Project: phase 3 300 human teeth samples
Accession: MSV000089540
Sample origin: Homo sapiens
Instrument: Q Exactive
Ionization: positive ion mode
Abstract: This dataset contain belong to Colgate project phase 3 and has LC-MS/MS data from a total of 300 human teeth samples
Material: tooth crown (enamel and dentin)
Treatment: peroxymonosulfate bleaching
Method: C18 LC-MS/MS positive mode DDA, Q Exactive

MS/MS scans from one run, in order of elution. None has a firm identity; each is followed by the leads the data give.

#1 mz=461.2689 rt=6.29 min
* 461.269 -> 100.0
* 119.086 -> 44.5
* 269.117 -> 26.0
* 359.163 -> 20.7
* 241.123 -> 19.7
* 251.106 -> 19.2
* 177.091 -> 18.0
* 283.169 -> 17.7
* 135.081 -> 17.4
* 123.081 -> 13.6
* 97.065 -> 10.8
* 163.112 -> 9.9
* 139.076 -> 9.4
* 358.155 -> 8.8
Fragments with one fitting formula: 139.076 C8H11O2+, 135.081 C9H11O+, 119.086 C9H11+, 97.065 C6H9O+. No confident formula. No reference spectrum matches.

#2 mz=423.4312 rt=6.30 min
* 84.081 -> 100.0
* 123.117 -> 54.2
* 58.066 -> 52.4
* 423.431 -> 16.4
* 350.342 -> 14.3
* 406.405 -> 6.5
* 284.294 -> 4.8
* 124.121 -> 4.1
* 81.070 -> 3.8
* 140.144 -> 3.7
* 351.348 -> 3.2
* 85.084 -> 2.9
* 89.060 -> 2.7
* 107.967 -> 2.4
[M+H]+ of C27H54N2O; probably N-(2,2,6,6-tetramethylpiperidin-4-yl)octadecanamide, CCCCCCCCCCCCCCCCCC(=O)NC1CC(C)(C)NC(C)(C)C1 or a near isomer. Likely class: Fatty Acyls. Estimated probability 0.77.
Ranked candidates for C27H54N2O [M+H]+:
0.77 N-(2,2,6,6-tetramethylpiperidin-4-yl)octadecanamide, CCCCCCCCCCCCCCCCCC(=O)NC1CC(C)(C)NC(C)(C)C1
0.23 none of these
Peaks:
58.066 C3H8N+
84.081 C5H10N+
123.117 C9H15+
350.342 C23H44NO+
406.405 C27H52NO+
423.431 C27H55N2O+ (precursor)

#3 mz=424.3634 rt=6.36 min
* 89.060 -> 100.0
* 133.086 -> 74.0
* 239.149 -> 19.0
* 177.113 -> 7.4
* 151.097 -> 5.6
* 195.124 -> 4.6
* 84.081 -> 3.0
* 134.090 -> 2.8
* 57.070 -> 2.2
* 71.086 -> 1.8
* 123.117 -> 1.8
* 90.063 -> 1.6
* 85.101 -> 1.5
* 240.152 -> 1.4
[M+NH4]+ of C22H46O6; probably Laureth-5, CCCCCCCCCCCCOCCOCCOCCOCCOCCO or a near isomer. Likely class: Organooxygen compounds. Estimated probability 0.78.
Ranked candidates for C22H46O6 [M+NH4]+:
0.49 Laureth-5, CCCCCCCCCCCCOCCOCCOCCOCCOCCO
0.17 CCCCCCCCCCC(C)OCCOCCOCCOCCOCCO
0.09 CCCCCCCCCC(CC)OCCOCCOCCOCCOCCO
0.04 CCCCCCCC(CCCC)OCCOCCOCCOCCOCCO
0.21 none of these
Peaks:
151.097 C6H15O4+
195.124 C8H19O5+
239.149 C10H23O6+
